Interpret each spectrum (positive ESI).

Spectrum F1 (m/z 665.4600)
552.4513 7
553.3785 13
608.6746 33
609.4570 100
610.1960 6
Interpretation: Tentative composition C42H64O4P+. The selected precursor is its M+2 isotope peak. Eluted at 57.6 min.

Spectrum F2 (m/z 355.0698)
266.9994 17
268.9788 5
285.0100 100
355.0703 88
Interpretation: Likely siloxane background ion. Confidence 0.95. Eluted at 57.5 min.

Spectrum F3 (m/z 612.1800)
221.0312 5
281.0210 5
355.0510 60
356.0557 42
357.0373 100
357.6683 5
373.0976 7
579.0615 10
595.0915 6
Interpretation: Likely siloxane background ion. A better scan would help confirm this. Confidence 0.87. Eluted at 57.3 min.

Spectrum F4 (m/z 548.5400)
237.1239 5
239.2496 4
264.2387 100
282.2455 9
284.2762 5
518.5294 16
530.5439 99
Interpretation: The ion is C36H70NO2+. A better scan would help confirm this. Some main peaks are unassigned, so the spectrum may be mixed. Eluted at 57.7 min.

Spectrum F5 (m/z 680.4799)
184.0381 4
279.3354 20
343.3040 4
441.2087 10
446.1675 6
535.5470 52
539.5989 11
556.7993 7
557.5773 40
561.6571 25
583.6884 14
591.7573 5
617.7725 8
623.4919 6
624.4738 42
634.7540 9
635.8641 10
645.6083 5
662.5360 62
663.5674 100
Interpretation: Tentative composition C42H67NO4P+. This ion alone may not settle the call. Some main peaks are unassigned, so the spectrum may be mixed. Eluted at 57.5 min.

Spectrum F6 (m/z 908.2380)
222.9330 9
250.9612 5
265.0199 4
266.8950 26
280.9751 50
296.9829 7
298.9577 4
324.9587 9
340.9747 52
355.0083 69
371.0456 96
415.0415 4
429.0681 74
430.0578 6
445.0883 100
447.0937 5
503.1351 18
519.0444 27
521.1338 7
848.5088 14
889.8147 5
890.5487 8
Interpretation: Likely siloxane background ion. A better scan would help confirm this. Confidence 0.93. Eluted at 57.2 min.

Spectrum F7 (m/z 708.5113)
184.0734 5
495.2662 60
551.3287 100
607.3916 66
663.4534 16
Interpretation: Mass differences fit C2H7N to 663.4534. Ranked ion formulas (unconfirmed): C44H71NO4P+ (97% of fragment height). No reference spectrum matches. Eluted at 57.4 min.

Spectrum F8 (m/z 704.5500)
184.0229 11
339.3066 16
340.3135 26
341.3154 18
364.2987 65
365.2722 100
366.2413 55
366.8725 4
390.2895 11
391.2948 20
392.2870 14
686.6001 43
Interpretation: Tentative composition C39H77NO7P+. The selected precursor is its M+2 isotope peak. Confidence 0.54. Eluted at 57.0 min.

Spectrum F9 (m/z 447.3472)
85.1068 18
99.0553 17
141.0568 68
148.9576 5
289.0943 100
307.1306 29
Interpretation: Tentative composition C28H47O4+. A better scan would help confirm this. Some main peaks are unassigned, so the spectrum may be mixed. Eluted at 57.1 min.

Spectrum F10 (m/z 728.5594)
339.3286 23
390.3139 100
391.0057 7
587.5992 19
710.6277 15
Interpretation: Tentative composition C41H79NO7P+. A better scan would help confirm this. Confidence 0.82. Eluted at 57.2 min.
Peak formulas, by exact mass: m/z 390.3139 C21H45NO3P+

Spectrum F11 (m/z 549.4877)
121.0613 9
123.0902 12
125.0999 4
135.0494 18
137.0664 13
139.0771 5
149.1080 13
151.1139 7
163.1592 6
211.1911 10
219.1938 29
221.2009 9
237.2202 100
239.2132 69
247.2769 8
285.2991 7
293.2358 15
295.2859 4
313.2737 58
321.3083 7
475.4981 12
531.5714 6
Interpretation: The ion is C35H65O4+. A better scan would help confirm this. Eluted at 57.5 min.

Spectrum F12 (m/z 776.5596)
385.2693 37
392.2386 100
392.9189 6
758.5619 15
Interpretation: Tentative composition C45H79NO7P+. Confidence 0.72. Eluted at 57.3 min.
Peak formulas, by exact mass: m/z 392.2386 C29H30N+

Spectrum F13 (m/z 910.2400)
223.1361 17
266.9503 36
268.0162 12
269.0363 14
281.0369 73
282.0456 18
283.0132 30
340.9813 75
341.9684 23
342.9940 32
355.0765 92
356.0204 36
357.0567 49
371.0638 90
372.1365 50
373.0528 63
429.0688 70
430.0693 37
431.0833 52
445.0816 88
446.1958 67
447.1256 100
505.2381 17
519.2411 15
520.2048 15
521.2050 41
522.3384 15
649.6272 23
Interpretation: Likely siloxane background ion. A better scan would help confirm this. Confidence 0.93. Eluted at 57.3 min.

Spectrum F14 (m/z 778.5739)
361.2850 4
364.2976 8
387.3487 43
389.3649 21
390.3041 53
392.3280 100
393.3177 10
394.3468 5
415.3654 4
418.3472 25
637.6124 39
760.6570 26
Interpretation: Probably PE 40:4, C45H82NO8P, as [M+H-H2O]+. Confidence 0.73. Eluted at 57.7 min.
Peak formulas, by exact mass: m/z 418.3472 C30H44N+; m/z 392.3280 C21H47NO3P+; m/z 389.3649 C26H47NO+•; m/z 387.3487 C23H47O4+; m/z 364.2976 C19H43NO3P+

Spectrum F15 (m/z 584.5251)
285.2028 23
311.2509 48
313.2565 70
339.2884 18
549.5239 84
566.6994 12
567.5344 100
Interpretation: Tentative composition C35H70NO5+. Some main peaks are unassigned, so the spectrum may be mixed. Eluted at 57.3 min.

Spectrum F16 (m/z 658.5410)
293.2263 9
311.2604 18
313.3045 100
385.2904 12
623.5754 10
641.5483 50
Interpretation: The ion is C41H72NO5+. A better scan would help confirm this. Some main peaks are unassigned, so the spectrum may be mixed. Eluted at 57.1 min.

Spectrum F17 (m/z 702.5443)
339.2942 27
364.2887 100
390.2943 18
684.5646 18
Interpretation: Tentative composition C39H77NO7P+. A better scan would help confirm this. Confidence 0.65. Eluted at 57.1 min.

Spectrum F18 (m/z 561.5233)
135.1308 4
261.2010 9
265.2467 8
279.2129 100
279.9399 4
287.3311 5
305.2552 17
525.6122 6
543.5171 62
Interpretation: Tentative composition C37H69O3+. A better scan would help confirm this. Eluted at 57.2 min.

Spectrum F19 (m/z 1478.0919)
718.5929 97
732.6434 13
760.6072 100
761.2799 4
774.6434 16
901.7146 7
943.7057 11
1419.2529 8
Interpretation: The ion is C82H156N2NaO14P2+. This ion alone may not settle the call. Some main peaks are unassigned, so the spectrum may be mixed. Eluted at 57.3 min.

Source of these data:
Sample origin: Mus musculus
Instrument: LTQ Orbitrap Velos
Time: 4 days
Method: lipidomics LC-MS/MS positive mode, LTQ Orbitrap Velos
Material: lung
Project: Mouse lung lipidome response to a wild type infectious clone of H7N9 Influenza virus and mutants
